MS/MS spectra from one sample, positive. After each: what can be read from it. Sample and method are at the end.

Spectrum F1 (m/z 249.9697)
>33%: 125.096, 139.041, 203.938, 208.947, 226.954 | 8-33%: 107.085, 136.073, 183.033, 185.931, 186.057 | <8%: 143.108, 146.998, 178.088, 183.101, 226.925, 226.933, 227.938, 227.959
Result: Likely inorganic or metal-containing ion. A better scan would help confirm this. It comes off at 0.9 min.

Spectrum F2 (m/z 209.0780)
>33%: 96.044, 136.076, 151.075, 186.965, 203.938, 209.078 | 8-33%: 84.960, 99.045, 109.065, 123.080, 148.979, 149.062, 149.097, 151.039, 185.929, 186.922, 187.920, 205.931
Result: Tentative composition C9H14NaO4+. Possibly formed in the source. Much of the strong signal is not assigned to this ion. It comes off at 1.0 min.

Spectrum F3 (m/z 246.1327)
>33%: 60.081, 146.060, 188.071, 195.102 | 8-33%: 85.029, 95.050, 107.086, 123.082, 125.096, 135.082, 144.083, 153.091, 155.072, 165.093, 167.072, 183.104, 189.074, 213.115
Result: Tentative composition C11H20NO5+. A better scan would help confirm this. It comes off at 1.1 min.

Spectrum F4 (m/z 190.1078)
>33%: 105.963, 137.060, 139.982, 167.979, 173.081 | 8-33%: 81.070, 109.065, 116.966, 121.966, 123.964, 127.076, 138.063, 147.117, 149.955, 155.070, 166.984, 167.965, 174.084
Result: Likely formula C8H12O4 ([M+NH4]+, ion C8H16NO4+). Much of the strong signal is not assigned to this ion. It comes off at 1.1 min.

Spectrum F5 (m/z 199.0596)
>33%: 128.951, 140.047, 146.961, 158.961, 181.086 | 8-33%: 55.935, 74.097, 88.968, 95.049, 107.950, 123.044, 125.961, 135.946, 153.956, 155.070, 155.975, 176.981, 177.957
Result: Likely formula C9H10O5 ([M+H]+, ion C9H11O5+). Much of the strong signal is not assigned to this ion. It comes off at 1.1 min.

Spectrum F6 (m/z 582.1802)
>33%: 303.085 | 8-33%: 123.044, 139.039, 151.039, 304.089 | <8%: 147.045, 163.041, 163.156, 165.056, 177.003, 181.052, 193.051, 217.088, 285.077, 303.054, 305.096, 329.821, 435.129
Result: Candidate ion formulas, none certain: C26H32NO14+, score 0.50. It comes off at 1.1 min.

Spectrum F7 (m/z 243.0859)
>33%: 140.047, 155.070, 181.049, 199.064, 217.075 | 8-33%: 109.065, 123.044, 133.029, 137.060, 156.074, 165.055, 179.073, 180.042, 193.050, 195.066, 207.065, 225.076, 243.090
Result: [M+H]+ of C11H14O6; best candidate, uncertain: 2,3-dihydroxy-1-(4-hydroxy-3,5-dimethoxyphenyl)propan-1-one, COc1cc(C(=O)C(O)CO)cc(OC)c1O. It comes off at 0.9 min.
Possible structures for C11H14O6 [M+H]+ (probability): 2,3-dihydroxy-1-(4-hydroxy-3,5-dimethoxyphenyl)propan-1-one, COc1cc(C(=O)C(O)CO)cc(OC)c1O (56%); methyl 2-hydroxy-2-(4-hydroxy-3,5-dimethoxyphenyl)acetate, COC(=O)C(O)c1cc(OC)c(O)c(OC)c1 (4%); syringylglycerol, COc1cc(C(=O)OCCO)cc(OC)c1O (3%); not listed (37%)
Peak formulas, by exact mass: 225.076: C11H13O5+ (H2O lost); 207.065: C11H11O4+ (2 H2O lost); 195.066: C10H11O4+ (CH4O2 lost); 193.050: C10H9O4+ (CH6O2 lost); 181.049: C9H9O4+ (C2H6O2 lost); 165.055: C9H9O3+ (C2H6O3 lost); 155.070: C8H11O3+ (C3H4O3 lost); 137.060: C8H9O2+; 133.029: C8H5O2+; 123.044: C7H7O2+; 109.065: C7H9O+

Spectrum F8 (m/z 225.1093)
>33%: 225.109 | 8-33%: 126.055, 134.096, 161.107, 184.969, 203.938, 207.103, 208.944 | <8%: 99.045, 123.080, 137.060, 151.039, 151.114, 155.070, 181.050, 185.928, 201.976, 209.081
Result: Tentative composition C10H18NaO4+. A better scan would help confirm this. It comes off at 1.0 min.

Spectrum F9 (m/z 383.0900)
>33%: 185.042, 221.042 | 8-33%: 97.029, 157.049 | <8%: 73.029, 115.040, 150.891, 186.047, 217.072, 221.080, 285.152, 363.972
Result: By mass alone: 97.029 C5H5O2+. Candidate ion formulas, none certain: C16H19N2O7S+, score 0.44. It comes off at 1.0 min.

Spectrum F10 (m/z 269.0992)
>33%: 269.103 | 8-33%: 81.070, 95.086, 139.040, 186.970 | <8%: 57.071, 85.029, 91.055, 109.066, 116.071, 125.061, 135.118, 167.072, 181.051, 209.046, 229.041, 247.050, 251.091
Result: By mass alone: 125.061 C7H9O2+, 109.066 C7H9O+, 95.086 C7H11+, 91.055 C7H7+, 85.029 C4H5O2+, 81.070 C6H9+, 57.071 C4H9+. Possible markers: 91.055 (benzyl or tropylium). It comes off at 1.0 min.

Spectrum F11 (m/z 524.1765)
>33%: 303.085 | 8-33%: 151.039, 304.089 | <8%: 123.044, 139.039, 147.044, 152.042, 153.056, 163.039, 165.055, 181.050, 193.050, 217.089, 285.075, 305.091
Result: Likely formula C24H26O12 ([M+NH4]+, ion C24H30NO12+). It comes off at 1.1 min.
Peak formulas, by exact mass: 303.085: C16H15O6+; 181.050: C9H9O4+; 151.039: C8H7O3+; 139.039: C7H7O3+; 123.044: C7H7O2+

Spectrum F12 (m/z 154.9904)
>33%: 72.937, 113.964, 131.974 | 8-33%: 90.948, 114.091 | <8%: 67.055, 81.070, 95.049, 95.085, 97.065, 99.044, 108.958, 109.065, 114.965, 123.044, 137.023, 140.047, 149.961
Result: Likely inorganic or metal-containing ion. It comes off at 0.9 min.

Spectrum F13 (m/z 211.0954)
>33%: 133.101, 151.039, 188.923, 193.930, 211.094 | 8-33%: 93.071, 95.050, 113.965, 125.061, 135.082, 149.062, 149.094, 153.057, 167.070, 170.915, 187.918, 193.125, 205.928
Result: By mass alone: 133.101 C10H13+, 95.050 C6H7O+, 93.071 C7H9+. It comes off at 1.0 min.

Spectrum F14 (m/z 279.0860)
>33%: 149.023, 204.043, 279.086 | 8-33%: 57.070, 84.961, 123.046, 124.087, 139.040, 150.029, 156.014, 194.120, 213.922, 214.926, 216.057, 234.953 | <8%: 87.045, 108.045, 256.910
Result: By mass alone: 108.045 C6H6NO+, 87.045 C4H7O2+, 57.070 C4H9+. It comes off at 1.0 min.

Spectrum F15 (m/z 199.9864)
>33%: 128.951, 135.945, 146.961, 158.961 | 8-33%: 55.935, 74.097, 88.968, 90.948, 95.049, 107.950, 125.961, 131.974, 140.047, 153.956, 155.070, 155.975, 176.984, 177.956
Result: Likely inorganic or metal-containing ion. It comes off at 0.9 min.

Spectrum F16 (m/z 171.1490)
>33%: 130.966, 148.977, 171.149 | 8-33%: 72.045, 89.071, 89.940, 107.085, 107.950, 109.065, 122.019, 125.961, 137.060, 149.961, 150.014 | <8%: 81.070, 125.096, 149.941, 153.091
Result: Tentative composition C9H19N2O+. A better scan would help confirm this. Much of the strong signal is not assigned to this ion. It comes off at 1.0 min.

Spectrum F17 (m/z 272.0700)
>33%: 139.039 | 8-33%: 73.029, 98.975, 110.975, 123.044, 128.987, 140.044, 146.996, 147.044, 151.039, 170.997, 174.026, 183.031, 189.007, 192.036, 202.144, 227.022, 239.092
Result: By mass alone: 73.029 C3H5O2+. Candidate ion formulas, none certain: C10H14N3O4S+, score 0.42. It comes off at 1.0 min.

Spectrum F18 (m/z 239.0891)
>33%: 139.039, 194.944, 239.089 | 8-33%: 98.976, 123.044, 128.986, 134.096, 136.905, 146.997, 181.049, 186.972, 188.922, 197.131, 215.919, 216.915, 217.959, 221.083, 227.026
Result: By mass alone: 134.096 C9H12N+. It comes off at 1.1 min.

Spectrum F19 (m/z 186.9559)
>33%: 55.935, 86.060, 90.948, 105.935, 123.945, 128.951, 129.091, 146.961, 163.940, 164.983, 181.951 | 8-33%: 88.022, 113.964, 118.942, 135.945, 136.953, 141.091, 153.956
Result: Likely inorganic or metal-containing ion. It comes off at 1.0 min.

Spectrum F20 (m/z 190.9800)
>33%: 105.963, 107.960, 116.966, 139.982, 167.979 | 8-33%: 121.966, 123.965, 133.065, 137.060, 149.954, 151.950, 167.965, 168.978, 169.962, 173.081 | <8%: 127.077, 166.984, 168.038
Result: Likely inorganic or metal-containing ion. It comes off at 1.0 min.

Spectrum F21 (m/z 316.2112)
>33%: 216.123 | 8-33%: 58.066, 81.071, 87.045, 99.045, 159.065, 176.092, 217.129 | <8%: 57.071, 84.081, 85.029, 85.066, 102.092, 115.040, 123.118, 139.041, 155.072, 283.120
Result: Candidate ion formulas, none certain: C16H30NO5+, score 0.71. If right, neutral C16H29NO5, [M+H]+. Under C16H30NO5+: main product ions: 216.123 C10H18NO4+, 176.092 C7H14NO4+, 159.065 C7H11O4+, 123.118 C9H15+, 115.040 C5H7O3+, 99.045 C5H7O2+, 87.045 C4H7O2+, 85.066 C5H9O+, 84.081 C5H10N+, 81.071 C6H9+, 58.066 C3H8N+. It comes off at 1.1 min.

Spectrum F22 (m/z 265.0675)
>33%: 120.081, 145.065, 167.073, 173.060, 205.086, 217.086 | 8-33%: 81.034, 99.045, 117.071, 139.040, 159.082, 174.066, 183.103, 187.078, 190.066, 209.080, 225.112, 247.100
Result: Unknown. It comes off at 1.1 min.

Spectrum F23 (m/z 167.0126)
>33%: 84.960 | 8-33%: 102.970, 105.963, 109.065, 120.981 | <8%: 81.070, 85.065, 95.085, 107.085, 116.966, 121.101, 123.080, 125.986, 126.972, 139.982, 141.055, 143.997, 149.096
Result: Likely inorganic or metal-containing ion. A better scan would help confirm this. It comes off at 1.1 min.

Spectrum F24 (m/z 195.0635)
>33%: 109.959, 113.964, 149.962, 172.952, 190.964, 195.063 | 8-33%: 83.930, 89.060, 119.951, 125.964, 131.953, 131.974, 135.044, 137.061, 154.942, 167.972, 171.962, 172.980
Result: Tentative composition C10H11O4+. A better scan would help confirm this. Much of the strong signal is not assigned to this ion. It comes off at 1.0 min.

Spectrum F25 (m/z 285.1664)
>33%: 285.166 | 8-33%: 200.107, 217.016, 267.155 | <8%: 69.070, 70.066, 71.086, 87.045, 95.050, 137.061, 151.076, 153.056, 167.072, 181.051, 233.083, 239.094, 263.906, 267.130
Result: Neutral losses: H2O to 267.155. By mass alone: 87.045 C4H7O2+, 71.086 C5H11+, 70.066 C4H8N+, 69.070 C5H9+. Possible markers: 70.066 (proline immonium). It comes off at 1.0 min.

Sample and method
Species: Homo sapiens
Acquired on: Q Exactive
Study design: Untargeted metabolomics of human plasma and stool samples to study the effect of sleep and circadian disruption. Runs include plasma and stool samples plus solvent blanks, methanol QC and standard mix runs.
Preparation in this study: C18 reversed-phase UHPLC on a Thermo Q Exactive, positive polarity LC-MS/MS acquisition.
Material: feces
Method: C18 RP-UHPLC, positive mode, Q Exactive
Study: ONR HumanStudy
Accession: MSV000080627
